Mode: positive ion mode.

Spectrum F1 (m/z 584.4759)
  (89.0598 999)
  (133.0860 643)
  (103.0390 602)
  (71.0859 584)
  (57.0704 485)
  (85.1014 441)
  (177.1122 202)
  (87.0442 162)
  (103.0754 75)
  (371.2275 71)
Tentatively CCCCCCCCCCCCCCOCCOCCOCCOCCOCCOCCOCCOCCO or a related isomer (C30H62O9, [M+NH4]+). Confidence 0.51. It comes off at 5.9 min.
Peak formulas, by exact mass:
  57.0704 = C4H9+
  71.0859 = C5H11+
  85.1014 = C6H13+
  87.0442 = C4H7O2+
  89.0598 = C4H9O2+
  103.0390 = C4H7O3+
  103.0754 = C5H11O2+
  133.0860 = C6H13O3+
  177.1122 = C8H17O4+
  371.2275 = C16H35O9+
Structure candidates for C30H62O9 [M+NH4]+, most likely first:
  0.51 CCCCCCCCCCCCCCOCCOCCOCCOCCOCCOCCOCCOCCO
  0.49 not listed

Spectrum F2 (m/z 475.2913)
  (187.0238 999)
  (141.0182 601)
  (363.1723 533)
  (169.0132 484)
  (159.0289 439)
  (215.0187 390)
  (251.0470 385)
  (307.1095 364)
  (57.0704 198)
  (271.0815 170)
Likely formula C24H42O9 ([M+H]+, ion C24H43O9+). Class: Carboxylic acids and derivatives. A better scan would help confirm this. Confidence 0.87. It comes off at 6.1 min.
Peak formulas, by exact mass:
  57.0704 = C4H9+
  141.0182 = C6H5O4+
  159.0289 = C6H7O5+
  169.0132 = C7H5O5+
  187.0238 = C7H7O6+
  215.0187 = C8H7O7+

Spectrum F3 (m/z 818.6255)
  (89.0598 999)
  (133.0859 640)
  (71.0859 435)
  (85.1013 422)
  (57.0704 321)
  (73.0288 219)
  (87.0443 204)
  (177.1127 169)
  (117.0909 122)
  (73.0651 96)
Low-mass fragments fit 133.0859 C6H13O3+, 117.0909 C6H13O2+, 89.0598 C4H9O2+, 87.0443 C4H7O2+, 85.1013 C6H13+, 73.0651 C4H9O+, 73.0288 C3H5O2+, 71.0859 C5H11+, 57.0704 C4H9+. It comes off at 6.1 min.

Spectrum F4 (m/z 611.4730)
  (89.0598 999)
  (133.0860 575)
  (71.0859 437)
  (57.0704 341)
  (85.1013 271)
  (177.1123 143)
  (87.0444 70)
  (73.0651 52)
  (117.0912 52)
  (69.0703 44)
Tentatively CCCCCCCCCCCCCCOCCOCCOCCOCCOCCOCCOCCOCCOCCO or a related isomer (C32H66O10, [M+H]+). Confidence 0.56. It comes off at 6.1 min.
Peak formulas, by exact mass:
  57.0704 = C4H9+
  69.0703 = C5H9+
  71.0859 = C5H11+
  73.0651 = C4H9O+
  85.1013 = C6H13+
  87.0444 = C4H7O2+
  89.0598 = C4H9O2+
  117.0912 = C6H13O2+
  133.0860 = C6H13O3+
  177.1123 = C8H17O4+
Structure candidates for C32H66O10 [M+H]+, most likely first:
  0.56 CCCCCCCCCCCCCCOCCOCCOCCOCCOCCOCCOCCOCCOCCO
  0.44 not listed

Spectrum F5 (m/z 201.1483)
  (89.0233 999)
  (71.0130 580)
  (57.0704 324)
Likely formula C11H20O3 ([M+H]+, ion C11H21O3+). Confidence 0.88. It comes off at 5.9 min.
Peak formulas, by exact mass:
  57.0704 = C4H9+
  71.0130 = C3H3O2+
  89.0233 = C3H5O3+
Structure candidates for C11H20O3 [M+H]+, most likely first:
  0.11 octyl 3-oxopropanoate, CCCCCCCCOC(=O)CC=O
  0.09 butyl 3-butoxyprop-2-enoate, CCCCOC=CC(=O)OCCCC
  0.80 not listed

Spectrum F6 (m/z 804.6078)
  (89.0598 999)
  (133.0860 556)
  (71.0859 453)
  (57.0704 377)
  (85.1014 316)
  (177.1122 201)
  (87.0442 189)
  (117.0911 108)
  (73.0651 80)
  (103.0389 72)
Tentatively CCCCCCCCCCCCCCOCCOCCOCCOCCOCCOCCOCCOCCOCCOCCOCCOCCOCCO or a related isomer (C40H82O14, [M+NH4]+). Class: Organooxygen compounds. Confidence 0.52. It comes off at 5.9 min.
Peak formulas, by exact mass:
  57.0704 = C4H9+
  71.0859 = C5H11+
  73.0651 = C4H9O+
  85.1014 = C6H13+
  87.0442 = C4H7O2+
  89.0598 = C4H9O2+
  103.0389 = C4H7O3+
  117.0911 = C6H13O2+
  133.0860 = C6H13O3+
  177.1122 = C8H17O4+
Structure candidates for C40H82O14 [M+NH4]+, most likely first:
  0.52 CCCCCCCCCCCCCCOCCOCCOCCOCCOCCOCCOCCOCCOCCOCCOCCOCCOCCO
  0.48 not listed

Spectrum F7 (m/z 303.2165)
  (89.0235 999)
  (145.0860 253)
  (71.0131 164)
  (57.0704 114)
[M+H]+ of C16H30O5; best candidate, uncertain: dibutyl 2-butoxybutanedioate, CCCCOC(=O)CC(OCCCC)C(=O)OCCCC. Confidence 0.60. It comes off at 5.9 min.
Peak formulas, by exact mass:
  57.0704 = C4H9+
  71.0131 = C3H3O2+
  89.0235 = C3H5O3+
  145.0860 = C7H13O3+
Structure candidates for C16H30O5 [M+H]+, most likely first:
  0.60 dibutyl 2-butoxybutanedioate, CCCCOC(=O)CC(OCCCC)C(=O)OCCCC
  0.09 bis(2-methylpropyl) 2-(2-methylpropoxy)butanedioate, CC(C)COC(=O)CC(OCC(C)C)C(=O)OCC(C)C
  0.31 not listed

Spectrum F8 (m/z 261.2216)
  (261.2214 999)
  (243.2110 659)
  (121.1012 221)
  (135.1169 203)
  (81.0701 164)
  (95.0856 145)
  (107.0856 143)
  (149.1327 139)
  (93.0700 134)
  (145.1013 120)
Tentatively the lipid FA 18:3 (C18H30O2, [M+H-H2O]+). Confidence 0.54. It comes off at 6.1 min.
Peak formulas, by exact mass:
  81.0701 = C6H9+
  93.0700 = C7H9+
  95.0856 = C7H11+
  107.0856 = C8H11+
  121.1012 = C9H13+
  135.1169 = C10H15+
  145.1013 = C11H13+
  149.1327 = C11H17+
  243.2110 = C18H27+ loss of H2O
  261.2214 = C18H29O+ precursor

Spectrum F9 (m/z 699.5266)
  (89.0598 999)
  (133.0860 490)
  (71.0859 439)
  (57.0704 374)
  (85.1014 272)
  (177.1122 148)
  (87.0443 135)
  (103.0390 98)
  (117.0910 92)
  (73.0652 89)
Tentatively CCCCCCCCCCCCCCOCCOCCOCCOCCOCCOCCOCCOCCOCCOCCOCCO or a related isomer (C36H74O12, [M+H]+). Class: Organooxygen compounds. Confidence 0.54. It comes off at 6.0 min.
Peak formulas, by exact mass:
  57.0704 = C4H9+
  71.0859 = C5H11+
  73.0652 = C4H9O+
  85.1014 = C6H13+
  87.0443 = C4H7O2+
  89.0598 = C4H9O2+
  103.0390 = C4H7O3+
  117.0910 = C6H13O2+
  133.0860 = C6H13O3+
  177.1122 = C8H17O4+
Structure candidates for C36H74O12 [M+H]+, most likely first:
  0.54 CCCCCCCCCCCCCCOCCOCCOCCOCCOCCOCCOCCOCCOCCOCCOCCO
  0.04 CCCCCCCCCCCCOCCCCOCCOCCOCCOCCOCCOCCOCCOCCOCCOCCO
  0.42 not listed

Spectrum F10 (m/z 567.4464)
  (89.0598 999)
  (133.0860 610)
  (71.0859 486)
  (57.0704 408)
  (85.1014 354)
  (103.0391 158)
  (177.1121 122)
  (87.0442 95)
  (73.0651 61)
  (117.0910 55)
Tentatively CCCCCCCCCCCCCCOCCOCCOCCOCCOCCOCCOCCOCCO or a related isomer (C30H62O9, [M+H]+). Class: Organooxygen compounds. Confidence 0.51. It comes off at 6.0 min.
Peak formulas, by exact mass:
  57.0704 = C4H9+
  71.0859 = C5H11+
  73.0651 = C4H9O+
  85.1014 = C6H13+
  87.0442 = C4H7O2+
  89.0598 = C4H9O2+
  103.0391 = C4H7O3+
  117.0910 = C6H13O2+
  133.0860 = C6H13O3+
  177.1121 = C8H17O4+
Structure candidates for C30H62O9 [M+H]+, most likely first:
  0.51 CCCCCCCCCCCCCCOCCOCCOCCOCCOCCOCCOCCOCCO
  0.49 not listed

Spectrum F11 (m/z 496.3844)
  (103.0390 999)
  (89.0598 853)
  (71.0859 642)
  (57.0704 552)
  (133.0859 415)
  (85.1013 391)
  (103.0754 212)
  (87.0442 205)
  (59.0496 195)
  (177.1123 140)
Tentatively CCCCCCCCCCCCCOCCOCCOCCOCCOCCOCC(=O)O or a related isomer (C25H50O8, [M+NH4]+). Confidence 0.60. It comes off at 5.9 min.
Peak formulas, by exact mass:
  57.0704 = C4H9+
  59.0496 = C3H7O+
  71.0859 = C5H11+
  85.1013 = C6H13+
  87.0442 = C4H7O2+
  89.0598 = C4H9O2+
  103.0390 = C4H7O3+
  103.0754 = C5H11O2+
  133.0859 = C6H13O3+
  177.1123 = C8H17O4+
Structure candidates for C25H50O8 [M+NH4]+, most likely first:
  0.60 CCCCCCCCCCCCCOCCOCCOCCOCCOCCOCC(=O)O
  0.40 not listed

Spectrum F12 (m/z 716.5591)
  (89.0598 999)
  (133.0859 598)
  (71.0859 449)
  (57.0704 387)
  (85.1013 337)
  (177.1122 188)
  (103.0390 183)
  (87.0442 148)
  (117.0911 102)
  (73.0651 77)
Low-mass fragments fit 133.0859 C6H13O3+, 117.0911 C6H13O2+, 103.0390 C4H7O3+, 89.0598 C4H9O2+, 87.0442 C4H7O2+, 85.1013 C6H13+, 73.0651 C4H9O+, 71.0859 C5H11+, 57.0704 C4H9+. It comes off at 5.9 min.

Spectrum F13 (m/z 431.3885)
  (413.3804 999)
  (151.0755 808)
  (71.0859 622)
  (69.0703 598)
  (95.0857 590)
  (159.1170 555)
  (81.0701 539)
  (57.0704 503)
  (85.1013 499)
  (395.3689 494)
Likely formula C29H50O2 ([M+H]+, ion C29H51O2+). Class: Steroids and steroid derivatives. Confidence 0.78. It comes off at 6.1 min.
Peak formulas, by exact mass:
  57.0704 = C4H9+
  69.0703 = C5H9+
  71.0859 = C5H11+
  81.0701 = C6H9+
  85.1013 = C6H13+
  95.0857 = C7H11+
  151.0755 = C9H11O2+
  159.1170 = C12H15+
  395.3689 = C29H47+ loss of 2 H2O
Structure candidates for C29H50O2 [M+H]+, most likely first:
  0.11 Ikshusterol, CCC(CCC(C)C1CCC2C3C(O)C=C4CC(O)CCC4(C)C3CCC12C)C(C)C
  0.08 Stigmast-4-ene-3,6-diol, CCC(CCC(C)C1CCC2C3CC(O)C4=CC(O)CCC4(C)C3CCC12C)C(C)C
  0.04 stigmast-5-ene-3b,4b-diol, CCC(CCC(C)C1CCC2C3CC=C4C(O)C(O)CCC4(C)C3CCC12C)C(C)C
  0.77 not listed

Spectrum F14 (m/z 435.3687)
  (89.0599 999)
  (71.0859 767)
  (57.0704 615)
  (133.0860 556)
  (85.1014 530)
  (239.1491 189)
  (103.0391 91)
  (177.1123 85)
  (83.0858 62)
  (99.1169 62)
Tentatively CCCCCCCCCCCCCCOCCOCCOCCOCCOCCO or a related isomer (C24H50O6, [M+H]+). Confidence 0.54. It comes off at 6.0 min.
Peak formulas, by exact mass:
  57.0704 = C4H9+
  71.0859 = C5H11+
  83.0858 = C6H11+
  85.1014 = C6H13+
  99.1169 = C7H15+
  103.0391 = C4H7O3+
  239.1491 = C10H23O6+
Structure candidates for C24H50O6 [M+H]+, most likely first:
  0.54 CCCCCCCCCCCCCCOCCOCCOCCOCCOCCO
  0.46 not listed

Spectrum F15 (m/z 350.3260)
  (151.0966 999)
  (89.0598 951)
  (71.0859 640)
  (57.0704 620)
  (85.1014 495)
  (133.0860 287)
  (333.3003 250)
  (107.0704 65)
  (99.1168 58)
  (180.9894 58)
Tentatively 2-[2-(2-tridecoxyethoxy)ethoxy]ethanol, CCCCCCCCCCCCCOCCOCCOCCO or a related isomer (C19H40O4, [M+NH4]+). Class: Organooxygen compounds. Confidence 0.58. It comes off at 5.9 min.
Peak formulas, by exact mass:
  57.0704 = C4H9+
  71.0859 = C5H11+
  85.1014 = C6H13+
  99.1168 = C7H15+
  107.0704 = C4H11O3+
  151.0966 = C6H15O4+
  333.3003 = C19H41O4+ loss of NH3
Structure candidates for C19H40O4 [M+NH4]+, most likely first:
  0.58 2-[2-(2-tridecoxyethoxy)ethoxy]ethanol, CCCCCCCCCCCCCOCCOCCOCCO
  0.07 2-[2-[2-(11-methyldodecoxy)ethoxy]ethoxy]ethanol, CC(C)CCCCCCCCCCOCCOCCOCCO
  0.35 not listed

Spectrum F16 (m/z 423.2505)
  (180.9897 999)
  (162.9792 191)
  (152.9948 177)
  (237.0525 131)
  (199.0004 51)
[M+H]+ of C20H39O7P, probably dibutyl 2-dibutoxyphosphorylbutanedioate, CCCCOC(=O)CC(C(=O)OCCCC)P(=O)(OCCCC)OCCCC. Confidence 0.75. It comes off at 6.0 min.
Peak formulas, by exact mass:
  152.9948 = C3H6O5P+
  162.9792 = C4H4O5P+
  180.9897 = C4H6O6P+
  199.0004 = C4H8O7P+
  237.0525 = C8H14O6P+
Structure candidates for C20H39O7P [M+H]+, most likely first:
  0.75 dibutyl 2-dibutoxyphosphorylbutanedioate, CCCCOC(=O)CC(C(=O)OCCCC)P(=O)(OCCCC)OCCCC
  0.25 not listed

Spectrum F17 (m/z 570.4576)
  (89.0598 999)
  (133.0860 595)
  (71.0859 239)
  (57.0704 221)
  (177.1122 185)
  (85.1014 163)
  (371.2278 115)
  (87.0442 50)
Tentatively CCCCCCCCCCCCCOCCOCCOCCOCCOCCOCCOCCOCCO or a related isomer (C29H60O9, [M+NH4]+). Confidence 0.52. It comes off at 6.0 min.
Peak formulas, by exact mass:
  57.0704 = C4H9+
  71.0859 = C5H11+
  85.1014 = C6H13+
  87.0442 = C4H7O2+
  89.0598 = C4H9O2+
  133.0860 = C6H13O3+
  177.1122 = C8H17O4+
  371.2278 = C16H35O9+
Structure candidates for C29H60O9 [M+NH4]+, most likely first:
  0.41 CCCCCCCCCCCCCOCCOCCOCCOCCOCCOCCOCCOCCO
  0.10 CC(C)CCCCCCCCCCOCCOCCOCCOCCOCCOCCOCCOCCO
  0.49 not listed

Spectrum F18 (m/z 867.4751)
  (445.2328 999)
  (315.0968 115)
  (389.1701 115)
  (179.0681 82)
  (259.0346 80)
Tentative composition C40H78NaO14P2+. Confidence 0.73. It comes off at 6.0 min.
Peak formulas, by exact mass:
  179.0681 = C8H12NaO3+
  259.0346 = C8H13NaO6P+
  315.0968 = C12H21NaO6P+
  389.1701 = C16H31NaO7P+
  445.2328 = C20H39NaO7P+

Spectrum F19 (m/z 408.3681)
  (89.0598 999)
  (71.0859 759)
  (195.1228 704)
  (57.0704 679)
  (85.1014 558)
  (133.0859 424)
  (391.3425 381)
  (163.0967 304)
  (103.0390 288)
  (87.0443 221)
Tentatively 2-[2-[2-(2-tetradecoxyethoxy)ethoxy]ethoxy]ethanol, CCCCCCCCCCCCCCOCCOCCOCCOCCO or a related isomer (C22H46O5, [M+NH4]+). Class: Organooxygen compounds. Confidence 0.66. It comes off at 6.1 min.
Peak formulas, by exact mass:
  57.0704 = C4H9+
  71.0859 = C5H11+
  85.1014 = C6H13+
  87.0443 = C4H7O2+
  103.0390 = C4H7O3+
  163.0967 = C7H15O4+
  195.1228 = C8H19O5+
  391.3425 = C22H47O5+ loss of NH3
Structure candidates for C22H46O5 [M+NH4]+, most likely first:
  0.66 2-[2-[2-(2-tetradecoxyethoxy)ethoxy]ethoxy]ethanol, CCCCCCCCCCCCCCOCCOCCOCCOCCO
  0.34 not listed

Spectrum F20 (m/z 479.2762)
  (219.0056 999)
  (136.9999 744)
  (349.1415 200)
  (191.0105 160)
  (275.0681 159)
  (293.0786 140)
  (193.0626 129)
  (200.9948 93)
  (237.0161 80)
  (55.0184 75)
Tentative formulas, best first: C23H44O8P+, score 0.65; C28H40NaO5+, score 0.09. Top candidate: [M+H]+ of C23H43O8P. If C23H44O8P+: fragment formulas: 349.1415 C15H26O7P+, 293.0786 C11H18O7P+, 237.0161 C7H10O7P+, 219.0056 C7H8O6P+, 200.9948 C7H6O5P+, 193.0626 C7H14O4P+, 191.0105 C6H8O5P+, 136.9999 C3H6O4P+, 55.0184 C3H3O+. It comes off at 5.9 min.

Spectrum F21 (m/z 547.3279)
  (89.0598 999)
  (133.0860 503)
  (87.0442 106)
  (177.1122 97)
Tentative formulas, best first: C31H47O8+, score 0.40. Low-mass fragments fit 133.0860 C6H13O3+, 89.0598 C4H9O2+, 87.0442 C4H7O2+. It comes off at 5.9 min.

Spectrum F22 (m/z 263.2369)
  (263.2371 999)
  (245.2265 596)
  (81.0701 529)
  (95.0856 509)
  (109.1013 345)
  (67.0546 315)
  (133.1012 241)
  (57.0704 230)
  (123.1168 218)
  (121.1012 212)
Ion formula C18H31O+; adduct and structure open. Confidence 1.00. It comes off at 5.9 min.
Peak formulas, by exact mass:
  57.0704 = C4H9+
  67.0546 = C5H7+
  81.0701 = C6H9+
  95.0856 = C7H11+
  109.1013 = C8H13+
  121.1012 = C9H13+
  123.1168 = C9H15+
  133.1012 = C10H13+
  245.2265 = C18H29+ loss of H2O
  263.2371 = C18H31O+ precursor

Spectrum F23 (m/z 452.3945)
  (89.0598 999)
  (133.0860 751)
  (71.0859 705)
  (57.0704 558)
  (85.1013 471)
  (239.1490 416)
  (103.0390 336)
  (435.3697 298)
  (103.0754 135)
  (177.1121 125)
Tentatively CCCCCCCCCCCCCCOCCOCCOCCOCCOCCO or a related isomer (C24H50O6, [M+NH4]+). Class: Organooxygen compounds. Confidence 0.56. It comes off at 6.0 min.
Peak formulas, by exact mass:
  57.0704 = C4H9+
  71.0859 = C5H11+
  85.1013 = C6H13+
  103.0390 = C4H7O3+
  103.0754 = C5H11O2+
  239.1490 = C10H23O6+
  435.3697 = C24H51O6+ loss of NH3
Structure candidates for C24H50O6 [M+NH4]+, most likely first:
  0.56 CCCCCCCCCCCCCCOCCOCCOCCOCCOCCO
  0.44 not listed

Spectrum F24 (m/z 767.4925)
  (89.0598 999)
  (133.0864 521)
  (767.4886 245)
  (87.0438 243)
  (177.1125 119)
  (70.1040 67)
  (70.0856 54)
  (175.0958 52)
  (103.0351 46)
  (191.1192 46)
Low-mass fragments fit 133.0864 C6H13O3+, 89.0598 C4H9O2+, 87.0438 C4H7O2+. It comes off at 5.9 min.

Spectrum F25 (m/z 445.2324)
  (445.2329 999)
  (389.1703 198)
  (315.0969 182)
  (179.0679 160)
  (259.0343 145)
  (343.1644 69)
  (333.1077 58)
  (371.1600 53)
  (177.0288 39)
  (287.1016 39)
[M+Na]+ of C20H39O7P; best candidate, uncertain: dibutyl 2-dibutoxyphosphorylbutanedioate, CCCCOC(=O)CC(C(=O)OCCCC)P(=O)(OCCCC)OCCCC. Class: Organic phosphonic acids and derivatives. Confidence 0.54. It comes off at 6.0 min.
Peak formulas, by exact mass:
  177.0288 = C4H11NaO4P+
  179.0679 = C8H12NaO3+
  259.0343 = C8H13NaO6P+
  287.1016 = C11H21NaO5P+
  315.0969 = C12H21NaO6P+
  333.1077 = C12H23NaO7P+
  343.1644 = C15H29NaO5P+
  371.1600 = C16H29NaO6P+ loss of C4H10O
  389.1703 = C16H31NaO7P+ loss of C4H8
  445.2329 = C20H39NaO7P+ precursor
Structure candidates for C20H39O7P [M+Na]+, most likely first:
  0.54 dibutyl 2-dibutoxyphosphorylbutanedioate, CCCCOC(=O)CC(C(=O)OCCCC)P(=O)(OCCCC)OCCCC
  0.06 CC(C)COC(=O)CC(C(=O)OCC(C)C)P(=O)(OCC(C)C)OCC(C)C (in silico)
  0.40 not listed

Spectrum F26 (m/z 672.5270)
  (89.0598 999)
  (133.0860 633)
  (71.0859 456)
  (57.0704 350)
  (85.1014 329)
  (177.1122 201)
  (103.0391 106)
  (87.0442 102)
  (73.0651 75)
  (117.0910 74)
Tentatively CCCCCCCCCCCCCCOCCOCCOCCOCCOCCOCCOCCOCCOCCOCCO or a related isomer (C34H70O11, [M+NH4]+). Class: Organooxygen compounds. Confidence 0.59. It comes off at 6.0 min.
Peak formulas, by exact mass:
  57.0704 = C4H9+
  71.0859 = C5H11+
  73.0651 = C4H9O+
  85.1014 = C6H13+
  87.0442 = C4H7O2+
  89.0598 = C4H9O2+
  103.0391 = C4H7O3+
  117.0910 = C6H13O2+
  133.0860 = C6H13O3+
  177.1122 = C8H17O4+
Structure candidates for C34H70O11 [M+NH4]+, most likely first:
  0.59 CCCCCCCCCCCCCCOCCOCCOCCOCCOCCOCCOCCOCCOCCOCCO
  0.41 not listed

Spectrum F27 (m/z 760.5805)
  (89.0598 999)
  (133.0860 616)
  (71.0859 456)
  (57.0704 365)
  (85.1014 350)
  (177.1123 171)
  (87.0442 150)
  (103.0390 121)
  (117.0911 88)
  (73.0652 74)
Tentatively CCCCCCCCCCCCCCOCCOCCOCCOCCOCCOCCOCCOCCOCCOCCOCCOCCO or a related isomer (C38H78O13, [M+NH4]+). Class: Organooxygen compounds. Confidence 0.53. It comes off at 5.9 min.
Peak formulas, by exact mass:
  57.0704 = C4H9+
  71.0859 = C5H11+
  73.0652 = C4H9O+
  85.1014 = C6H13+
  87.0442 = C4H7O2+
  89.0598 = C4H9O2+
  103.0390 = C4H7O3+
  117.0911 = C6H13O2+
  133.0860 = C6H13O3+
  177.1123 = C8H17O4+
Structure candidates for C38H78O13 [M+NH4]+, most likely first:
  0.53 CCCCCCCCCCCCCCOCCOCCOCCOCCOCCOCCOCCOCCOCCOCCOCCOCCO
  0.47 not listed

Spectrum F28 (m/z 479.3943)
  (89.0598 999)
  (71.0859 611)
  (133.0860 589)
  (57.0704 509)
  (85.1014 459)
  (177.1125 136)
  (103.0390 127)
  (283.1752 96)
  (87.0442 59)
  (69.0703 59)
Tentatively 3,6,9,12,15,18-Hexaoxadotriacontan-1-ol, CCCCCCCCCCCCCCOCCOCCOCCOCCOCCOCCO or a related isomer (C26H54O7, [M+H]+). Confidence 0.66. It comes off at 6.0 min.
Peak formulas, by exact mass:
  57.0704 = C4H9+
  69.0703 = C5H9+
  71.0859 = C5H11+
  85.1014 = C6H13+
  87.0442 = C4H7O2+
  103.0390 = C4H7O3+
  283.1752 = C12H27O7+
Structure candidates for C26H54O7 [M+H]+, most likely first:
  0.66 3,6,9,12,15,18-Hexaoxadotriacontan-1-ol, CCCCCCCCCCCCCCOCCOCCOCCOCCOCCOCCO
  0.34 not listed

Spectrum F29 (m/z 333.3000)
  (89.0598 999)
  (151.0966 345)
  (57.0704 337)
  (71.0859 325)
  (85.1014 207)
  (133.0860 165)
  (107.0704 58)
Tentatively 2-[2-(2-tridecoxyethoxy)ethoxy]ethanol, CCCCCCCCCCCCCOCCOCCOCCO or a related isomer (C19H40O4, [M+H]+). Class: Organooxygen compounds. Confidence 0.65. It comes off at 6.1 min.
Peak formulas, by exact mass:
  57.0704 = C4H9+
  71.0859 = C5H11+
  85.1014 = C6H13+
  107.0704 = C4H11O3+
  151.0966 = C6H15O4+
Structure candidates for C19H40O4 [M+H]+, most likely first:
  0.65 2-[2-(2-tridecoxyethoxy)ethoxy]ethanol, CCCCCCCCCCCCCOCCOCCOCCO
  0.04 2-[2-[2-(11-methyldodecoxy)ethoxy]ethoxy]ethanol, CC(C)CCCCCCCCCCOCCOCCOCCO
  0.31 not listed

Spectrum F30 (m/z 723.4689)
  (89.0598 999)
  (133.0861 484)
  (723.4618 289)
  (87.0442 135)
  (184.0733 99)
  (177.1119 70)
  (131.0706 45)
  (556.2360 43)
Tentative composition C35H72KO12+. This ion alone may not settle the call. Confidence 0.53. It comes off at 5.9 min.
Peak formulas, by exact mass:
  87.0442 = C4H7O2+
  89.0598 = C4H9O2+
  131.0706 = C6H11O3+
  133.0861 = C6H13O3+
  177.1119 = C8H17O4+
  723.4618 = C35H72KO12+ precursor

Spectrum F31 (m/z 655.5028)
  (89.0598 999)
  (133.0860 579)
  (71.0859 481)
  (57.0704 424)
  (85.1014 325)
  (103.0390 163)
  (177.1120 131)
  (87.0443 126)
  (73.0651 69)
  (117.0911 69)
Tentatively CCCCCCCCCCCCCCOCCOCCOCCOCCOCCOCCOCCOCCOCCOCCO or a related isomer (C34H70O11, [M+H]+). Class: Organooxygen compounds. Confidence 0.67. It comes off at 5.9 min.
Peak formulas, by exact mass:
  57.0704 = C4H9+
  71.0859 = C5H11+
  73.0651 = C4H9O+
  85.1014 = C6H13+
  87.0443 = C4H7O2+
  89.0598 = C4H9O2+
  103.0390 = C4H7O3+
  117.0911 = C6H13O2+
  133.0860 = C6H13O3+
  177.1120 = C8H17O4+
Structure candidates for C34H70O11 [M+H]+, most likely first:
  0.67 CCCCCCCCCCCCCCOCCOCCOCCOCCOCCOCCOCCOCCOCCOCCO
  0.33 not listed

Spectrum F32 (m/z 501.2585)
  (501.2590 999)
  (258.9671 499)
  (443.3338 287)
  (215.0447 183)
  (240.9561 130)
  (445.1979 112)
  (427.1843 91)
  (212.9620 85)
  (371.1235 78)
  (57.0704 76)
Low-mass fragments fit 57.0704 C4H9+. It comes off at 5.9 min.

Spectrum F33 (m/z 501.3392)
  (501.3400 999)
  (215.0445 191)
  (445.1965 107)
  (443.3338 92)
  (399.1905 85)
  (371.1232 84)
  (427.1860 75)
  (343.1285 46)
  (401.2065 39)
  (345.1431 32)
Ion formula C25H50NaO8+; adduct and structure open. It comes off at 5.9 min.

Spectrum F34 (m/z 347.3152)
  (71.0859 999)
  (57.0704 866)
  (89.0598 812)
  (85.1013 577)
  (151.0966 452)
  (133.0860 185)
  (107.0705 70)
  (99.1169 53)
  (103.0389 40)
[M+H]+ of C20H42O4; probably 2-[2-(2-tetradecoxyethoxy)ethoxy]ethanol, CCCCCCCCCCCCCCOCCOCCOCCO or a near isomer. Class: Organooxygen compounds. Confidence 0.71. It comes off at 6.1 min.
Peak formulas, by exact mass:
  57.0704 = C4H9+
  71.0859 = C5H11+
  85.1013 = C6H13+
  99.1169 = C7H15+
  103.0389 = C4H7O3+
  107.0705 = C4H11O3+
  151.0966 = C6H15O4+
Structure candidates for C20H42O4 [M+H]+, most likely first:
  0.71 2-[2-(2-tetradecoxyethoxy)ethoxy]ethanol, CCCCCCCCCCCCCCOCCOCCOCCO
  0.29 not listed

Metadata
Organism or sample type: Homo sapiens
Acquired on: Q Exactive
Sample: time: day 31; material: feces swab; clinical group: Staphylococcus aureus device infection; treatment: bacteriophage therapy with antibiotics; method: C18 reverse phase, positive ESI, Q Exactive; extract: ethanol-water (9:1)
Project: Bacteriophage
MassIVE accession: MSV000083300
